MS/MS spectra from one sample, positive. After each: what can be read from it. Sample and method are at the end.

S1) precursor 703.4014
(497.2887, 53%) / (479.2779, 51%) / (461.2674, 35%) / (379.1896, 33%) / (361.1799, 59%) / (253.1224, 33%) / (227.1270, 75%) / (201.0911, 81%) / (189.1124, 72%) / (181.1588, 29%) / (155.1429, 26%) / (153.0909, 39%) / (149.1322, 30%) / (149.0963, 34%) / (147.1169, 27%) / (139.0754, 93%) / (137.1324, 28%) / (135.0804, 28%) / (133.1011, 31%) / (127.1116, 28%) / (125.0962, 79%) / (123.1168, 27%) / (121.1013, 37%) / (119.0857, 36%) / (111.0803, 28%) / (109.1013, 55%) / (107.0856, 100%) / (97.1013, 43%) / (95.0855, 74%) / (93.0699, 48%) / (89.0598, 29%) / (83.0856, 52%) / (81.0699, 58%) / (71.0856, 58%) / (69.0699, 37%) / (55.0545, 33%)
Formula candidates: C32H64O14P+ (100% of fragment height). Fragments with one fitting formula: 155.1429 C10H19O+, 149.1322 C11H17+, 149.0963 C10H13O+, 147.1169 C11H15+, 139.0754 C8H11O2+, 137.1324 C10H17+, 135.0804 C9H11O+, 133.1011 C10H13+, 127.1116 C8H15O+, 125.0962 C8H13O+, 123.1168 C9H15+, 121.1013 C9H13+, 119.0857 C9H11+, 111.0803 C7H11O+, 109.1013 C8H13+, 107.0856 C8H11+, 97.1013 C7H13+, 95.0855 C7H11+, 93.0699 C7H9+, 89.0598 C4H9O2+, 83.0856 C6H11+, 81.0699 C6H9+, 71.0856 C5H11+, 69.0699 C5H9+, 55.0545 C4H7+. Commonly read as 89.0598 (polyethylene glycol unit), though other structures fit. It comes off at 402 s.

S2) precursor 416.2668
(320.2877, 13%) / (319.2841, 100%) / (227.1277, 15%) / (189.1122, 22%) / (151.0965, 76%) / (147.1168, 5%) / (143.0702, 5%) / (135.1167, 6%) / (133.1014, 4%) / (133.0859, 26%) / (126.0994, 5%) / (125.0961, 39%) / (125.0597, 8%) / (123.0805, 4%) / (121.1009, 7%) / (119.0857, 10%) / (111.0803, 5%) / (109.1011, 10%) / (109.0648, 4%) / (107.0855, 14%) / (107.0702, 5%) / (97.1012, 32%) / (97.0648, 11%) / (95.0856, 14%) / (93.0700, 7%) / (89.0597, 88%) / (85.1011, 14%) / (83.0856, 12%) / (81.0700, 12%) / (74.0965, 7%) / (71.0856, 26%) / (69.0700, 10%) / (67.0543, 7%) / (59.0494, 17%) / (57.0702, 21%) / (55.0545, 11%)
Tentatively 2-[2-(2-dodecoxyethoxy)ethoxy]ethyl hydrogen sulfate, CCCCCCCCCCCCOCCOCCOCCOS(=O)(=O)O or a related isomer (C18H38O7S, [M+NH4]+). It comes off at 401 s.
Structure candidates for C18H38O7S [M+NH4]+, most likely first: 2-[2-(2-dodecoxyethoxy)ethoxy]ethyl hydrogen sulfate, CCCCCCCCCCCCOCCOCCOCCOS(=O)(=O)O, p=56%; none of these, p=44%
Peaks: 55.0545: C4H7+; 57.0702: C4H9+; 59.0494: C3H7O+; 67.0543: C5H7+; 69.0700: C5H9+; 71.0856: C5H11+; 81.0700: C6H9+; 83.0856: C6H11+; 85.1011: C6H13+; 89.0597: C4H9O2+; 93.0700: C7H9+; 95.0856: C7H11+; 97.0648: C6H9O+; 97.1012: C7H13+; 107.0702: C4H11O3+; 107.0855: C8H11+; 109.0648: C7H9O+; 109.1011: C8H13+; 111.0803: C7H11O+; 119.0857: C9H11+; 121.1009: C9H13+; 123.0805: C8H11O+; 125.0597: C7H9O2+; 125.0961: C8H13O+; 133.0859: C6H13O3+; 133.1014: C10H13+; 135.1167: C10H15+; 143.0702: C7H11O3+; 147.1168: C11H15+; 151.0965: C6H15O4+; 189.1122: C9H17O4+; 227.1277: C12H19O4+ (C6H23NO3S lost); 319.2841: C18H39O4+ (H3NO3S lost)

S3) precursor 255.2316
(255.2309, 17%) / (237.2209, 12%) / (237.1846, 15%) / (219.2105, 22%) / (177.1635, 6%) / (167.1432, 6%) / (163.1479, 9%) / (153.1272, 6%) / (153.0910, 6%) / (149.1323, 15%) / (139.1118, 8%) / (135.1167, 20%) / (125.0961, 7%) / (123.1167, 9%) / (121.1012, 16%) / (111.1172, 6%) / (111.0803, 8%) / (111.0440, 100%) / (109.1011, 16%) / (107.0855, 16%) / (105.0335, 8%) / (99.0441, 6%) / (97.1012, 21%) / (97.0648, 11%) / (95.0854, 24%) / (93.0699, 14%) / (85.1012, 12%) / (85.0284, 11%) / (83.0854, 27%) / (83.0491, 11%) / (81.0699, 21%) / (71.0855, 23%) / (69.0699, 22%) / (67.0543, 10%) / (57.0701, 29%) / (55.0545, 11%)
The ion is C16H31O2+. It comes off at 400 s.
Peaks: 55.0545: C4H7+; 57.0701: C4H9+ (C12H22O2 lost); 67.0543: C5H7+ (C11H24O2 lost); 69.0699: C5H9+ (C11H22O2 lost); 71.0855: C5H11+ (C11H20O2 lost); 81.0699: C6H9+ (C10H22O2 lost); 83.0491: C5H7O+ (C11H24O lost); 83.0854: C6H11+ (C10H20O2 lost); 85.0284: C4H5O2+ (C12H26 lost); 85.1012: C6H13+ (C10H18O2 lost); 93.0699: C7H9+ (C9H22O2 lost); 95.0854: C7H11+ (C9H20O2 lost); 97.0648: C6H9O+ (C10H22O lost); 97.1012: C7H13+ (C9H18O2 lost); 99.0441: C5H7O2+ (C11H24 lost); 107.0855: C8H11+ (C8H20O2 lost); 109.1011: C8H13+ (C8H18O2 lost); 111.0803: C7H11O+ (C9H20O lost); 111.1172: C8H15+ (C8H16O2 lost); 121.1012: C9H13+ (C7H18O2 lost); 123.1167: C9H15+ (C7H16O2 lost); 125.0961: C8H13O+ (C8H18O lost); 135.1167: C10H15+ (C6H16O2 lost); 139.1118: C9H15O+ (C7H16O lost); 153.1272: C10H17O+ (C6H14O lost); 167.1432: C11H19O+ (C5H12O lost); 177.1635: C13H21+ (C3H10O2 lost); 219.2105: C16H27+ (2 H2O lost); 237.2209: C16H29O+ (H2O lost); 255.2309: precursor

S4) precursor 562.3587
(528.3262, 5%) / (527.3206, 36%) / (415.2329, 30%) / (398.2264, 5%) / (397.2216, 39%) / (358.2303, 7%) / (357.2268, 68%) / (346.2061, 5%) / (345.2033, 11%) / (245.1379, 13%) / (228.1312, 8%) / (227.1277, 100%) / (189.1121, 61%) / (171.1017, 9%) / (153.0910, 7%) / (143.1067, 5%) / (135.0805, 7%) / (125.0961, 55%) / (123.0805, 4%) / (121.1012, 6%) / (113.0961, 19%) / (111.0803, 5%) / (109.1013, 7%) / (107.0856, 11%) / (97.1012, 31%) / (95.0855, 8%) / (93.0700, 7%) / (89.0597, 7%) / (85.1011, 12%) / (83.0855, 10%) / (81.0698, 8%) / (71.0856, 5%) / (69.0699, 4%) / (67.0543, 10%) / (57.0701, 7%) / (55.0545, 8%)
Ion formula probably C28H52NO10+. It comes off at 402 s.
Peaks: 55.0545: C4H7+; 57.0701: C4H9+; 67.0543: C5H7+; 69.0699: C5H9+; 71.0856: C5H11+; 81.0698: C6H9+; 83.0855: C6H11+; 85.1011: C6H13+; 89.0597: C4H9O2+; 93.0700: C7H9+; 95.0855: C7H11+; 97.1012: C7H13+; 107.0856: C8H11+; 109.1013: C8H13+; 111.0803: C7H11O+; 113.0961: C7H13O+; 121.1012: C9H13+; 123.0805: C8H11O+; 125.0961: C8H13O+; 135.0805: C9H11O+; 143.1067: C8H15O2+; 153.0910: C9H13O2+; 171.1017: C9H15O3+; 189.1121: C9H17O4+; 227.1277: C12H19O4+; 245.1379: C12H21O5+; 357.2268: C19H33O6+; 415.2329: C21H35O8+ (C7H17NO2 lost); 527.3206: C28H47O9+ (H2O + NH3 lost)

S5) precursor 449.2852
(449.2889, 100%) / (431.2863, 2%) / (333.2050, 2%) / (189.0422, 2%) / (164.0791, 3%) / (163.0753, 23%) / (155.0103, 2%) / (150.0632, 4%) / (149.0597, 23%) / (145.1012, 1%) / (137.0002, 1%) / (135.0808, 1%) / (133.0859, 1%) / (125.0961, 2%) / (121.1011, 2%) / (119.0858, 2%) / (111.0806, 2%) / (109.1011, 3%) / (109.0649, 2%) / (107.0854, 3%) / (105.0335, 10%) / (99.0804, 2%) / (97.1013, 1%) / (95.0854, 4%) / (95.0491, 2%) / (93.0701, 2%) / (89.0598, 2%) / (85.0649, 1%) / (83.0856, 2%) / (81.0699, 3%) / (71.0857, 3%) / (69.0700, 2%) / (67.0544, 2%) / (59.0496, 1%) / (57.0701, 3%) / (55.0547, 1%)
Ion formula probably C24H42NaO6+. It comes off at 401 s.
Peaks: 55.0547: C4H7+; 57.0701: C4H9+; 59.0496: C3H7O+; 67.0544: C5H7+; 69.0700: C5H9+; 71.0857: C5H11+; 81.0699: C6H9+; 83.0856: C6H11+; 85.0649: C5H9O+; 93.0701: C7H9+; 95.0491: C6H7O+; 95.0854: C7H11+; 97.1013: C7H13+; 99.0804: C6H11O+; 105.0335: C7H5O+; 107.0854: C8H11+; 109.0649: C7H9O+; 109.1011: C8H13+; 111.0806: C7H11O+; 119.0858: C9H11+; 121.1011: C9H13+; 125.0961: C8H13O+; 135.0808: C9H11O+; 145.1012: C11H13+; 149.0597: C9H9O2+; 163.0753: C10H11O2+; 449.2889: precursor

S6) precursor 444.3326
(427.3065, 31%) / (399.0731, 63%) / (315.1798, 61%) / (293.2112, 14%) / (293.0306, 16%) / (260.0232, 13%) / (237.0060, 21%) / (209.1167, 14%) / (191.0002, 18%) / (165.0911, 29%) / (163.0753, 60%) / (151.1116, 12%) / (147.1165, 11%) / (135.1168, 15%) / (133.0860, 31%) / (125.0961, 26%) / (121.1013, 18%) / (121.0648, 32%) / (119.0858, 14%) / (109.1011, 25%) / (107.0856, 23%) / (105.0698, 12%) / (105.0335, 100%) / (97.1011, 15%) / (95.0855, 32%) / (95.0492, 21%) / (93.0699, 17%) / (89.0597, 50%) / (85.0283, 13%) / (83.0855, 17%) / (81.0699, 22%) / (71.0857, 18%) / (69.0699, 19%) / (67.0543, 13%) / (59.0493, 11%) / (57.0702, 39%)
Ion formula probably C24H46NO6+. It comes off at 402 s.
Peaks: 57.0702: C4H9+; 59.0493: C3H7O+; 67.0543: C5H7+; 69.0699: C5H9+; 71.0857: C5H11+; 81.0699: C6H9+; 83.0855: C6H11+; 85.0283: C4H5O2+; 93.0699: C7H9+; 95.0492: C6H7O+; 95.0855: C7H11+; 97.1011: C7H13+; 105.0335: C7H5O+; 105.0698: C8H9+; 107.0856: C8H11+; 109.1011: C8H13+; 119.0858: C9H11+; 121.0648: C8H9O+; 121.1013: C9H13+; 125.0961: C8H13O+; 135.1168: C10H15+; 147.1165: C11H15+; 151.1116: C10H15O+; 163.0753: C10H11O2+; 165.0911: C10H13O2+; 209.1167: C12H17O3+; 315.1798: C16H27O6+ (C8H19N lost); 427.3065: C24H43O6+ (NH3 lost)

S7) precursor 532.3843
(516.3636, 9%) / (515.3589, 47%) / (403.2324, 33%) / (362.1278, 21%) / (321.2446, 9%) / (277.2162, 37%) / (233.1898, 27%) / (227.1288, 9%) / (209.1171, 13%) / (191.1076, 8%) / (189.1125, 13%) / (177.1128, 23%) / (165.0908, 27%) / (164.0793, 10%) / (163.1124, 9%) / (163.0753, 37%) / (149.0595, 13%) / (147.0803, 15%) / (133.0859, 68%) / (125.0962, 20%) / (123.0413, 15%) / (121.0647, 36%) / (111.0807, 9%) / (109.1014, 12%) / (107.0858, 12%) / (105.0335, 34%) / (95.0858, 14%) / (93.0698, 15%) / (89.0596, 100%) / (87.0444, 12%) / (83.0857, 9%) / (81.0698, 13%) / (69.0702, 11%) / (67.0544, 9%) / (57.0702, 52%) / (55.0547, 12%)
Likely CC(C)(C)CC(C)(C)c1ccc(OCCOCCOCCOCCOCCOCCOCCO)cc1 (C28H50O8, [M+NH4]+). It comes off at 401 s.
Structure candidates for C28H50O8 [M+NH4]+, most likely first: CC(C)(C)CC(C)(C)c1ccc(OCCOCCOCCOCCOCCOCCOCCO)cc1, p=72%; none of these, p=28%
Peaks: 55.0547: C4H7+; 57.0702: C4H9+ (piece *C(C)(C)C); 67.0544: C5H7+; 69.0702: C5H9+; 81.0698: C6H9+; 83.0857: C6H11+; 87.0444: C4H7O2+; 93.0698: C7H9+; 95.0858: C7H11+; 105.0335: C7H5O+; 107.0858: C8H11+; 109.1014: C8H13+; 111.0807: C7H11O+; 121.0647: C8H9O+; 125.0962: C8H13O+; 147.0803: C10H11O+; 149.0595: C9H9O2+; 163.0753: C10H11O2+; 163.1124: C11H15O+; 165.0908: C10H13O2+; 189.1125: C9H17O4+; 209.1171: C12H17O3+; 233.1898: C16H25O+ (piece *CCOc1ccc(C(C)(C)CC(C)(C)C)cc1); 277.2162: C18H29O2+ (piece *CCOCCOc1ccc(C(C)(C)CC(C)(C)C)cc1); 403.2324: C20H35O8+ (piece *c1ccc(OCCOCCOCCOCCOCCOCCOCCO)cc1); 515.3589: C28H51O8+ (NH3 lost)

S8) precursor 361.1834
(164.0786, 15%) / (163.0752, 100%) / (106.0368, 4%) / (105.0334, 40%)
Ion formula probably C20H26NO5+. What was isolated is the M+1 isotope of that ion. It comes off at 402 s.

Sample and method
Source given for the study: built environment
MS platform: Q Exactive
Run details: material: metal surface swab; extract: 50% ethanol; surface location: MensRestroom_DoorHandle; method: C18 positive ESI Q Exactive Plus; setting: teaching building
Project: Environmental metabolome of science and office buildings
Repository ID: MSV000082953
